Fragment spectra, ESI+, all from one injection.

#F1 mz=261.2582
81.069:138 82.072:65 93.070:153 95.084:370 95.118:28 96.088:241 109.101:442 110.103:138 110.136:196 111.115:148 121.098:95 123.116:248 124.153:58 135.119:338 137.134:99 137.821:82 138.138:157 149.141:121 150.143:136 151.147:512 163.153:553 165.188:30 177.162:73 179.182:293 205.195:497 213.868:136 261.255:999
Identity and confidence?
Ion formula C19H33+; adduct and structure open. (p = 0.91). Eluted at 464 s.
Fragment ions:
m/z 81.069 C6H9+
m/z 93.070 C7H9+
m/z 95.084 C7H11+
m/z 109.101 C8H13+
m/z 111.115 C8H15+
m/z 123.116 C9H15+
m/z 137.134 C10H17+
m/z 151.147 C11H19+
m/z 177.162 C13H21+ (C6H12 lost)
m/z 205.195 C15H25+ (C4H8 lost)
m/z 261.255 precursor

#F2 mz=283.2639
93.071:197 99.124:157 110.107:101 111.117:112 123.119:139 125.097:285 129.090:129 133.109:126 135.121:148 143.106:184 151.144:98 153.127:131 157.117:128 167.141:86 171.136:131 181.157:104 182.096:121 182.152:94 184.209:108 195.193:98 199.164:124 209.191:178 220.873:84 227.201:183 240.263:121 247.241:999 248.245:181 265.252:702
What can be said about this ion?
Ion C18H35O2+, likely [M+H]+ of C18H34O2; structure open. Class: Lactones. (p = 0.78). Eluted at 470 s.
Fragment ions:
m/z 93.071 C7H9+
m/z 111.117 C8H15+
m/z 125.097 C8H13O+
m/z 129.090 C7H13O2+
m/z 143.106 C8H15O2+
m/z 153.127 C10H17O+
m/z 167.141 C11H19O+
m/z 181.157 C12H21O+
m/z 209.191 C14H25O+ (C4H10O lost)
m/z 227.201 C14H27O2+ (C4H8 lost)
m/z 247.241 C18H31+ (2 H2O lost)
m/z 265.252 C18H33O+ (H2O lost)
Ranked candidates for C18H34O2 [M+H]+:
5-tetradecyloxolan-2-one, CCCCCCCCCCCCCCC1CCC(=O)O1, p=0.10
13-hexyl-oxacyclotridecan-2-one, CCCCCCC1CCCCCCCCCCC(=O)O1, p=0.06
something else, p=0.84

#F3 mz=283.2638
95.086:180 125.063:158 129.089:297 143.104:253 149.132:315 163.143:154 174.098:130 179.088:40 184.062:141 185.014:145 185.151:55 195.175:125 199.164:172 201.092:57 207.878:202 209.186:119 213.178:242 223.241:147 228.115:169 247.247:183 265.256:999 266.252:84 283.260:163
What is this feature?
Ion C18H35O2+, likely [M+H]+ of C18H34O2; structure open. Eluted at 471 s.

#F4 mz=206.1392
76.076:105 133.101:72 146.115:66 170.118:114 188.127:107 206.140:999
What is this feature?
Tentatively Dexpanthenol, CC(C)(CO)C(O)C(=O)NCCCO (C9H19NO4, [M+H]+). (p = 0.63). Eluted at 471 s.
Fragment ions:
m/z 76.076 C3H10NO+
m/z 170.118 C9H16NO2+ (2 H2O lost)
m/z 188.127 C9H18NO3+ (H2O lost)
m/z 206.140 precursor
Ranked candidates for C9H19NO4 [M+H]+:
Dexpanthenol, CC(C)(CO)C(O)C(=O)NCCCO, p=0.63
something else, p=0.37

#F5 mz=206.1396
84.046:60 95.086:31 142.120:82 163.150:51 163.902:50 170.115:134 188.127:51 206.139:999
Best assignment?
Ion formula C9H20NO4+; adduct and structure open. A better scan would help confirm this. Eluted at 474 s.

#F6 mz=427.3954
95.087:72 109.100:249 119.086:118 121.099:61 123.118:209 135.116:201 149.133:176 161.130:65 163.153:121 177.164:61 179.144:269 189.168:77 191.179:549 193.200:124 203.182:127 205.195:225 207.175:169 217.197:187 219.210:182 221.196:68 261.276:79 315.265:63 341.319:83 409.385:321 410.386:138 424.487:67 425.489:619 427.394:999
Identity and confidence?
Ion C30H51O+, likely [M+H]+ of C30H50O; structure open. (p = 0.85). Eluted at 480 s.
Fragment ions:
m/z 95.087 C7H11+
m/z 109.100 C8H13+
m/z 119.086 C9H11+
m/z 123.118 C9H15+
m/z 135.116 C10H15+
m/z 149.133 C11H17+
m/z 177.164 C13H21+
m/z 179.144 C12H19O+
m/z 191.179 C14H23+
m/z 205.195 C15H25+
m/z 207.175 C14H23O+
m/z 217.197 C16H25+
m/z 219.210 C16H27+
m/z 315.265 C22H35O+
m/z 341.319 C25H41+ (C5H10O lost)
m/z 409.385 C30H49+ (H2O lost)
m/z 427.394 precursor
Ranked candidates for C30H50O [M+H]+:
3-Epilupeol, C=C(C)C1CCC2(C)CCC3(C)C(CCC4C5(C)CCC(O)C(C)(C)C5CCC43C)C12, p=0.13
beta-amyrin, CC1(C)CCC2(C)CCC3(C)C(=CCC4C5(C)CCC(O)C(C)(C)C5CCC43C)C2C1, p=0.12
lanosterol, CC(C)=CCCC(C)C1CCC2(C)C3=C(CCC12C)C1(C)CCC(O)C(C)(C)C1CC3, p=0.05
Tetrahymanone, CC1(C)CCCC2(C)C1CCC1(C)C2CCC2C3(C)CCC(=O)C(C)(C)C3CCC21C, p=0.04
something else, p=0.66

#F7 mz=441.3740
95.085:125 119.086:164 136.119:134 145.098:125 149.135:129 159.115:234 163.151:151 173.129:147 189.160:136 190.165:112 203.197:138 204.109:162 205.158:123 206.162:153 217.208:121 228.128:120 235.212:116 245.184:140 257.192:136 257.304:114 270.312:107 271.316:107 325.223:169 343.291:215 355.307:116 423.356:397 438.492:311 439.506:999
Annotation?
Ion formula probably C30H49O2+. Eluted at 481 s.

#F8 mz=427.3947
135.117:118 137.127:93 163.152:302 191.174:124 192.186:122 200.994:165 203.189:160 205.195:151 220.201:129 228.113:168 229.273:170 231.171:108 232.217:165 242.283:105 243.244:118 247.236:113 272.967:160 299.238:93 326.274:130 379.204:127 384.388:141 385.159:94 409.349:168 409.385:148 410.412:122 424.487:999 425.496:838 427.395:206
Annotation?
Ion formula C30H51O+; adduct and structure open. A better scan would help confirm this. Much of the strong signal is not assigned to this ion. Eluted at 482 s.

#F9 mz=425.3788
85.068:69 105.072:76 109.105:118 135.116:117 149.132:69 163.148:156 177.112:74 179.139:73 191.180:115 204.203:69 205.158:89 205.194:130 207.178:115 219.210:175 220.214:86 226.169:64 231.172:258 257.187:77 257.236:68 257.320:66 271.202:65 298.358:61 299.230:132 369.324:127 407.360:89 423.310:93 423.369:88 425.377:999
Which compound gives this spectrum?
Ion formula probably C30H49O+. Eluted at 485 s.

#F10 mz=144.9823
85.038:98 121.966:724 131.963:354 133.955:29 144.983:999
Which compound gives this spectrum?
Ion formula C5H2N2NaS+; adduct and structure open. A better scan would help confirm this. Eluted at 485 s.

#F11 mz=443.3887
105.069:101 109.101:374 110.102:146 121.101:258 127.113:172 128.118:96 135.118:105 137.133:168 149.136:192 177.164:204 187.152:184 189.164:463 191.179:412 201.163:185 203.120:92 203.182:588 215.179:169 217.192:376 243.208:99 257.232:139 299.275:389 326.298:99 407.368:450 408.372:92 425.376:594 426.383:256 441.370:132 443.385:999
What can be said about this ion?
Ion C30H51O2+, likely [M+H]+ of C30H50O2; structure open. (p = 0.84). Eluted at 486 s.
Fragment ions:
m/z 105.069 C8H9+
m/z 109.101 C8H13+
m/z 121.101 C9H13+
m/z 127.113 C8H15O+
m/z 135.118 C10H15+
m/z 137.133 C10H17+
m/z 177.164 C13H21+
m/z 189.164 C14H21+
m/z 191.179 C14H23+
m/z 201.163 C15H21+
m/z 203.182 C15H23+
m/z 215.179 C16H23+
m/z 243.208 C18H27+
m/z 299.275 C22H35+
m/z 407.368 C30H47+ (2 H2O lost)
m/z 425.376 C30H49O+ (H2O lost)
m/z 443.385 precursor

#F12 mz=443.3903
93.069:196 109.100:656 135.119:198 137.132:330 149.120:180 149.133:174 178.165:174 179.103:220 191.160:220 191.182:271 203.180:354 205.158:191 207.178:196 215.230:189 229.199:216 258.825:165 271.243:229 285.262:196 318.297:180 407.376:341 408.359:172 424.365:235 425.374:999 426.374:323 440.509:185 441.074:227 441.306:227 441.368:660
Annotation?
Ion formula probably C30H51O2+. Much of the strong signal is not assigned to this ion. Eluted at 487 s.

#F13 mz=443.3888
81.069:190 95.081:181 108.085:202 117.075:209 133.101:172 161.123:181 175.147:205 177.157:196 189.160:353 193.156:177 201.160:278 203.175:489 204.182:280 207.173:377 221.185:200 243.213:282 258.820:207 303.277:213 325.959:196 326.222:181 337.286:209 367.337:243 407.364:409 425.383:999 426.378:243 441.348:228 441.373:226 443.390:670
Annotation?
Ion formula C30H51O2+; adduct and structure open. Much of the strong signal is not assigned to this ion. Eluted at 490 s.

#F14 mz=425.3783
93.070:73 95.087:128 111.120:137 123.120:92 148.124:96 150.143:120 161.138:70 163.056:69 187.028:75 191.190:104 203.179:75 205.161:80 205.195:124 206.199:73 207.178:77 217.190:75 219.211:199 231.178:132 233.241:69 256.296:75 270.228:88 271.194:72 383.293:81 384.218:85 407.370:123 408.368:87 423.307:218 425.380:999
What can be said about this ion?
Ion formula probably C30H49O+. Eluted at 494 s.

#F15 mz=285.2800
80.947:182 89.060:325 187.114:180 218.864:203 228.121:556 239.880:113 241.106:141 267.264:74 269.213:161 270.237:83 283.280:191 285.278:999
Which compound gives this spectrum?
Ion formula probably C18H37O2+. A better scan would help confirm this. Much of the strong signal is not assigned to this ion. Eluted at 495 s.

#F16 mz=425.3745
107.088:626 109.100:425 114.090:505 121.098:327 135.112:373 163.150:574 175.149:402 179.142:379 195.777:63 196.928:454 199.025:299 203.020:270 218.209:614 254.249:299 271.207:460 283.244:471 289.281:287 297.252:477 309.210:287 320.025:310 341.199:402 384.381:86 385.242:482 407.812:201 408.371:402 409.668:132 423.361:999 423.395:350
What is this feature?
Ion formula C30H49O+; adduct and structure open. A better scan would help confirm this. Eluted at 497 s.

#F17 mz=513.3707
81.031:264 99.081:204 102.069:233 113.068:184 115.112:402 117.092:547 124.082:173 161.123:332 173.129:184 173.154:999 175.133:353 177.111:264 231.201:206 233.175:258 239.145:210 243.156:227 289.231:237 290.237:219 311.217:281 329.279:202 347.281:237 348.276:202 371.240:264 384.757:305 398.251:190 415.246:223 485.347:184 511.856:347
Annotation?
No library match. Formula candidates: C28H53N2O4S+ 0.09. Eluted at 499 s.

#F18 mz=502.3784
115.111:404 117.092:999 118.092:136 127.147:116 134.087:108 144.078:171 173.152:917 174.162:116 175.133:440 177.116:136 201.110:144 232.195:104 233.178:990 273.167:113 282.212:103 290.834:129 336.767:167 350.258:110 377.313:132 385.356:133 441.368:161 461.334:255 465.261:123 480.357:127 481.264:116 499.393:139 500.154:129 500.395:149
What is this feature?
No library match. No formula scored well. By mass alone: 174.162 C8H20N3O+, 127.147 C9H19+. Eluted at 501 s.

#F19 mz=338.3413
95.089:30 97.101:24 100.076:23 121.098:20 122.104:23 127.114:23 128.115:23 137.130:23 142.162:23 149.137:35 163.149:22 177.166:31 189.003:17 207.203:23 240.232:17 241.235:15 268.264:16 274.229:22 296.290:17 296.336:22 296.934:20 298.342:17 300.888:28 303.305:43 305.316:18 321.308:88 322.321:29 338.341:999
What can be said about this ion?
Ion formula C22H44NO+; adduct and structure open. A better scan would help confirm this. Eluted at 502 s.

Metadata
Sample origin: Homo sapiens
Instrument: maXis
Preparation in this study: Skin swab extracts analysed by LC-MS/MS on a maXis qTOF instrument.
This injection: material: skin swab extract
Data set: skin swabs
Keywords: skin swabs, lesions
Repository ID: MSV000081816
